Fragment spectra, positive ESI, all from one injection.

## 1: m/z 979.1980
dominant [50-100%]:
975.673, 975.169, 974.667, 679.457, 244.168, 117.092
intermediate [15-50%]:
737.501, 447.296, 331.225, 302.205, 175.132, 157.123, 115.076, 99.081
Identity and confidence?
Low-mass fragments fit 117.092 C6H13O2+, 115.076 C6H11O2+, 99.081 C6H11O+. Eluted at 10.0 min.

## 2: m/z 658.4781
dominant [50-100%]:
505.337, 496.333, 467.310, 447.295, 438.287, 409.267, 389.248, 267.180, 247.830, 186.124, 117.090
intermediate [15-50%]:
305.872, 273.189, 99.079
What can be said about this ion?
No confident match or formula. Eluted at 10.0 min.

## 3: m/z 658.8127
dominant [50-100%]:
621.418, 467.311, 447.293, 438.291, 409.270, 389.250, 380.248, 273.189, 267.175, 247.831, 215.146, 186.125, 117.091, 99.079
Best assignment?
Low-mass fragments fit 117.091 C6H13O2+. Eluted at 10.1 min.

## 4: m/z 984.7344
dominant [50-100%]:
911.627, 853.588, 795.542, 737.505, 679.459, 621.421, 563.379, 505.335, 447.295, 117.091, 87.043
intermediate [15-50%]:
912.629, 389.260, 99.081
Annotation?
Low-mass fragments fit 99.081 C6H11O+, 87.043 C4H7O2+. Eluted at 10.1 min.

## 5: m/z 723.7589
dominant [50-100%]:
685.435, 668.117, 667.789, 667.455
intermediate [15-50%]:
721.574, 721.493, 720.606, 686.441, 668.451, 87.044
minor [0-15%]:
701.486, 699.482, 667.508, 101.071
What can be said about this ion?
Low-mass fragments fit 101.071 C4H9N2O+, 87.044 C4H7O2+. Eluted at 10.1 min.

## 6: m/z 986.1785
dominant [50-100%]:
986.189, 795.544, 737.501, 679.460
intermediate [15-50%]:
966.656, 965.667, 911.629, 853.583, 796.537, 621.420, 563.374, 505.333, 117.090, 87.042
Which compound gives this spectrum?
No annotation. Eluted at 10.1 min.

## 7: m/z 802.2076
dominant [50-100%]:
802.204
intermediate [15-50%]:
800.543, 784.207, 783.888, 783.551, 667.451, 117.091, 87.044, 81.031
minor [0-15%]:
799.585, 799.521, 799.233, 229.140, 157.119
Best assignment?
Low-mass fragments fit 87.044 C4H7O2+. Eluted at 10.1 min.

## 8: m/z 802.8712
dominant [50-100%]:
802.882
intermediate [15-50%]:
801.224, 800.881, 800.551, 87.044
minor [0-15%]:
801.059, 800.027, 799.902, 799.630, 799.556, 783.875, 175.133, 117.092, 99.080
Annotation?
Low-mass fragments fit 117.092 C6H13O2+, 87.044 C4H7O2+. Eluted at 10.2 min.

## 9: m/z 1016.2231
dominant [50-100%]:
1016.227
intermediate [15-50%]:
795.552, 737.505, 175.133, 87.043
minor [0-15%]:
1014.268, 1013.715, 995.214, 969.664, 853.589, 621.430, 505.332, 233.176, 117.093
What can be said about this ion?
Low-mass fragments fit 87.043 C4H7O2+. Eluted at 10.2 min.

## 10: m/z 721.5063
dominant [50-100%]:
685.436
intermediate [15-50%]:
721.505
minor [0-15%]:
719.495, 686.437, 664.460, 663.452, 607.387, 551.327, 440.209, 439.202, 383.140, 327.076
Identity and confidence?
Ion formula probably C44H70N2O4P+. Another ion of the same compound would help confirm this. Much of the strong signal is not assigned to this ion. Eluted at 10.3 min.

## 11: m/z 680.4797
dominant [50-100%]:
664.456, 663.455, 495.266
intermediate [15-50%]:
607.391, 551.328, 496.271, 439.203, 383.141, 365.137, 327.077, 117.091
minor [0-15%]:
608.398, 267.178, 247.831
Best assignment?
[M+NH4]+ of C42H63O4P, probably Tris(2,4-di-tert-butylphenyl)phosphate, CC(C)(C)c1ccc(OP(=O)(Oc2ccc(C(C)(C)C)cc2C(C)(C)C)Oc2ccc(C(C)(C)C)cc2C(C)(C)C)c(C(C)(C)C)c1. Eluted at 10.3 min.
Fragment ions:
m/z 327.077 C18H16O4P+
m/z 383.141 C22H24O4P+
m/z 439.203 C26H32O4P+
m/z 495.266 C30H40O4P+ (C12H27N lost)
m/z 551.328 C34H48O4P+ (C8H19N lost)
m/z 607.391 C38H56O4P+ (C4H11N lost)
m/z 663.455 C42H64O4P+ (NH3 lost)
Ranked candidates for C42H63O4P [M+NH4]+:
Tris(2,4-di-tert-butylphenyl)phosphate, CC(C)(C)c1ccc(OP(=O)(Oc2ccc(C(C)(C)C)cc2C(C)(C)C)Oc2ccc(C(C)(C)C)cc2C(C)(C)C)c(C(C)(C)C)c1: 77%
something else: 23%

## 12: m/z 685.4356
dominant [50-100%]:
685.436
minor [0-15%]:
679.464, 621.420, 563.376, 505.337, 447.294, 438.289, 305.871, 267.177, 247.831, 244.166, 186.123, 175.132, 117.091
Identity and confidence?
Ion formula probably C42H63NaO4P+. Another ion of the same compound would help confirm this. Eluted at 10.3 min.

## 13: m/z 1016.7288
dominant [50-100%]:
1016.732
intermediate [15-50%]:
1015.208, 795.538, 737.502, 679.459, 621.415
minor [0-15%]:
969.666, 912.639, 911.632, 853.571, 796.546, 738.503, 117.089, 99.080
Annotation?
No confident match or formula. Eluted at 10.3 min.

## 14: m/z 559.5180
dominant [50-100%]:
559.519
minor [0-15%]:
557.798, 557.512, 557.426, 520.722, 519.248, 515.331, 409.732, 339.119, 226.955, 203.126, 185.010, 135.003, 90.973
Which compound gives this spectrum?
Ion formula C34H68N2NaO2+; adduct and structure open. Another ion of the same compound would help confirm this. Eluted at 10.4 min.

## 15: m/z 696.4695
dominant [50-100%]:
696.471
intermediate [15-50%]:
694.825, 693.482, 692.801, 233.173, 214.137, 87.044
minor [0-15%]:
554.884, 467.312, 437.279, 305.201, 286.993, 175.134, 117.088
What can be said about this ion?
Low-mass fragments fit 87.044 C4H7O2+. Eluted at 10.4 min.

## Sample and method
Species: Homo sapiens
MS platform: maXis
Study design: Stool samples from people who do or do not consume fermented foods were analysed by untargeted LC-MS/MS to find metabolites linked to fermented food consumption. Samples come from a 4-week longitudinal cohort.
This injection: material: feces
Data set: Danone fermentation study
Tags: fecal, fermentation, fermented foods
